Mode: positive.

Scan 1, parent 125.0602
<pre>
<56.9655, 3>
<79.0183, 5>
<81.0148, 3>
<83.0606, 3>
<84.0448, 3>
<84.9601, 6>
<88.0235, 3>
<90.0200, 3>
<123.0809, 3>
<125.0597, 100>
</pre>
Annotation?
By mass alone: 84.0448 C4H6NO+, 83.0606 C4H7N2+, 79.0183 C5H3O+. Commonly read as 84.0448 (glutamate or glutamine fragment), though other structures fit. Formula: undetermined. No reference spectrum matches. Observed at 570 s.

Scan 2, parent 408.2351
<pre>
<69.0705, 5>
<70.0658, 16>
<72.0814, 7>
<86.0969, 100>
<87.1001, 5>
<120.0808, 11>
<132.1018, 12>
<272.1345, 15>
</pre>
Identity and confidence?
By mass alone: 120.0808 C8H10N+, 86.0969 C5H12N+, 72.0814 C4H10N+, 70.0658 C4H8N+. Commonly read as 86.0969 (leucine or isoleucine immonium), 70.0658 (proline immonium), though other structures fit. Formula: undetermined. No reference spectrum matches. Observed at 570 s.

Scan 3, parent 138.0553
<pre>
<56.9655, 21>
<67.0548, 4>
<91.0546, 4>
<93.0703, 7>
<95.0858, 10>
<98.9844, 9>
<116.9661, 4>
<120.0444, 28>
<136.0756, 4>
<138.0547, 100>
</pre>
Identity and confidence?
By mass alone: 91.0546 C7H7+, 67.0548 C5H7+. Commonly read as 91.0546 (benzyl or tropylium), though other structures fit. Formula: undetermined. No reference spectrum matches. Observed at 571 s.

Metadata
Organism or sample type: Nostoc punctiforme
Instrument: Q Exactive
Preparation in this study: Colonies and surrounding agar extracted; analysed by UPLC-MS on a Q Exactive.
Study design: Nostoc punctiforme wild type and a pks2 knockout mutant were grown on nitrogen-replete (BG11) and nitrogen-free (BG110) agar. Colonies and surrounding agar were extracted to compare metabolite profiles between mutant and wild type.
Extract: colony and surrounding agar
Medium: BG110 agar (no nitrogen)
Genotype: wild type
Strain: ATCC 29133 (PCC 73102)
Data set: Nostoc punctiforme ATCC 29133
